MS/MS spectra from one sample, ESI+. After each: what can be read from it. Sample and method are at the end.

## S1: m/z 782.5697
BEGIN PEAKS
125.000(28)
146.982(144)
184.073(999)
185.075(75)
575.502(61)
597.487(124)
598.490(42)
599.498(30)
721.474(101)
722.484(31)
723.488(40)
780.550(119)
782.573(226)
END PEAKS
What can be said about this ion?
Assigned ions: 575.502 C37H67O4+, 184.073 C5H15NO4P+. Tentative composition C44H81NO8P+. Class: Glycerophospholipids. RT 10.2 min.

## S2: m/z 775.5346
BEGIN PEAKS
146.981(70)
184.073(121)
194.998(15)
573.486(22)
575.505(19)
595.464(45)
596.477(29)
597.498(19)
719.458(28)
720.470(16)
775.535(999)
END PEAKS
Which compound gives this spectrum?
Tentative composition C42H77N2NaO7P+. RT 10.7 min.

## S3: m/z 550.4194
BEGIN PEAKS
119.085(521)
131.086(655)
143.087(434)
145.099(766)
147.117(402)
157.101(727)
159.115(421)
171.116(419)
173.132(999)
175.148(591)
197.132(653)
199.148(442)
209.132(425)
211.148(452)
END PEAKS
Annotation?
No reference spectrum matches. No confident formula. Fragments with one fitting formula: 173.132 C13H17+, 171.116 C13H15+, 157.101 C12H13+, 147.117 C11H15+, 131.086 C10H11+, 119.085 C9H11+. RT 10.7 min.

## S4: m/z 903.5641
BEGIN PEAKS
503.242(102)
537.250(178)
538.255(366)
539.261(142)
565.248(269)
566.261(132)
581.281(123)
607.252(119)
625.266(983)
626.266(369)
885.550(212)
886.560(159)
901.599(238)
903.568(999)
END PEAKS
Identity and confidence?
Tentative composition C55H75N4O7+. The call may need more than this one scan. RT 11.0 min.
Structure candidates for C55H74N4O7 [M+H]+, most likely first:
C=Cc1c(C)c2cc3nc(c4c5nc(cc6[nH]c(cc1[nH]2)c(C)c6CC)C(C)=C5C(=O)OC4(O)C(=O)OC)C(CCC(=O)OCC=C(C)CCCC(C)CCCC(C)CCCC(C)C)C3C, p=0.10
something else, p=0.90

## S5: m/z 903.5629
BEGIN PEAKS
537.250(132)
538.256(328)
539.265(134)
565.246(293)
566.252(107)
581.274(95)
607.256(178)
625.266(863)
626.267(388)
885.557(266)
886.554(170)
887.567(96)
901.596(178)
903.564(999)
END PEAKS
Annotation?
Tentative composition C55H75N4O7+. The call may need more than this one scan. RT 11.0 min.
Structure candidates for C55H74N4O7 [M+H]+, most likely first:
C=Cc1c(C)c2cc3nc(c4c5nc(cc6[nH]c(cc1[nH]2)c(C)c6CC)C(C)=C5C(=O)OC4(O)C(=O)OC)C(CCC(=O)OCC=C(C)CCCC(C)CCCC(C)CCCC(C)C)C3C, p=0.11
something else, p=0.89

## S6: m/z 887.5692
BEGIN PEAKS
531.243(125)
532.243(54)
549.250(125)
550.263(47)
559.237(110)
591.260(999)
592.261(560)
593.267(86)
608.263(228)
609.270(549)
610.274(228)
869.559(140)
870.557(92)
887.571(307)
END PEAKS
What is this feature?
Tentative composition C55H75N4O6+. The call may need more than this one scan. RT 11.2 min.
Structure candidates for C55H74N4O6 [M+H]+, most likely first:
Bacteriochlorophyll B, CC=C1c2cc3[nH]c4c(c3C)C(=O)C(C(=O)OC)c4c3nc(cc4[nH]c(cc(n2)C1C)c(C(C)=O)c4C)C(C)C3CCC(=O)OCC=C(C)CCCC(C)CCCC(C)CCCC(C)C, p=0.10
C=Cc1c2[nH]c(c1C)C=C1NC(=C3c4[nH]c(c(C)c4C(=O)C3C(=O)OC)C=c3[nH]c(c(C=O)c3CC)=C2)C(CCC(=O)OCC=C(C)CCCC(C)CCCC(C)CCCC(C)C)C1C, p=0.03
something else, p=0.87

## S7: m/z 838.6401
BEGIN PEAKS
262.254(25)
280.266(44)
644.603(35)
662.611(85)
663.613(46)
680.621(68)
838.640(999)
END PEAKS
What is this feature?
Probably HexCer 40:1;O4, C46H89NO10, as [M+Na]+. This ion alone may not settle the call. RT 11.3 min.

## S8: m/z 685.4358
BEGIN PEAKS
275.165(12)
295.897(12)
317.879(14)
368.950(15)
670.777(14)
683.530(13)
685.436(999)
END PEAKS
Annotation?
Ion formula C42H63NaO4P+; adduct and structure open. This ion alone may not settle the call. RT 11.7 min.

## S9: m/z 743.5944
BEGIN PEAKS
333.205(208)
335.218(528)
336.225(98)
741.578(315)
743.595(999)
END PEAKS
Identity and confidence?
Tentative composition C48H80NaO4+. RT 11.8 min.

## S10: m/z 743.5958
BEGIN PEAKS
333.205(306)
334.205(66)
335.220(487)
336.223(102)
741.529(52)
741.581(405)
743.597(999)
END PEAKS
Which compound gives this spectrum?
Tentative composition C48H80NaO4+. RT 11.9 min.

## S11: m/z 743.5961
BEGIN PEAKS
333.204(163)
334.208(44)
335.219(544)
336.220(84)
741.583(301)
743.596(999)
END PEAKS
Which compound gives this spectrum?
Tentative composition C48H80NaO4+. RT 11.9 min.

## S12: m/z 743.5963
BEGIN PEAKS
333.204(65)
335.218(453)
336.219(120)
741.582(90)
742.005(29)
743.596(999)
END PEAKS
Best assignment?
Tentative composition C48H80NaO4+. RT 12.0 min.

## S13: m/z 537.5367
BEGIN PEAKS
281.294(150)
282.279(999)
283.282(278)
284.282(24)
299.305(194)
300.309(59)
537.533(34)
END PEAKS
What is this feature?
Fragment formulas: 299.305 C18H39N2O+, 282.279 C18H36NO+, 281.294 C18H37N2+. [M+H]+ of C34H68N2O2; a weak lead is N-[2-(hexadecanoylamino)ethyl]hexadecanamide, CCCCCCCCCCCCCCCC(=O)NCCNC(=O)CCCCCCCCCCCCCCC or something close to it. Class: Fatty Acyls. RT 12.0 min.
Structure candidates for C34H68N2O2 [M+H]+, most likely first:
N-[2-(hexadecanoylamino)ethyl]hexadecanamide, CCCCCCCCCCCCCCCC(=O)NCCNC(=O)CCCCCCCCCCCCCCC, p=0.68
something else, p=0.32

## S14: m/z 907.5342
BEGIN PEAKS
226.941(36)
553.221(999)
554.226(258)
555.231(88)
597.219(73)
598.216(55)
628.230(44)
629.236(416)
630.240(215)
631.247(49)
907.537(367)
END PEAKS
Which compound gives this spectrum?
Tentative composition C55H72N4NaO6+. RT 12.9 min.
Structure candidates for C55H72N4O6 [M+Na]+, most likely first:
Pheophytin-b, C=Cc1c(C)c2cc3nc(c4c5[nH]c(cc6nc(cc1[nH]2)C(C=O)=C6CC)c(C)c5C(=O)C4C(=O)OC)C(CCC(=O)OCC=C(C)CCCC(C)CCCC(C)CCCC(C)C)C3C, p=0.12
something else, p=0.88

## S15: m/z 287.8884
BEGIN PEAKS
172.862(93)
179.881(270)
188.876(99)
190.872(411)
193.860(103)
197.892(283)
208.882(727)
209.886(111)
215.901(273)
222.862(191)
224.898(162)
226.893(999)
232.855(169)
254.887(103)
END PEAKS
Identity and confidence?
Likely inorganic or metal-containing ion. RT 13.3 min.

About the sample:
Source given for the study: food metagenome
Acquired on: maXis
Sample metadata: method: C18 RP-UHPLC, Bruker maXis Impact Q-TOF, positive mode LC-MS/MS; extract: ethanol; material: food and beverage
Dataset: Global Foodomics dataset 3500
Tags: food
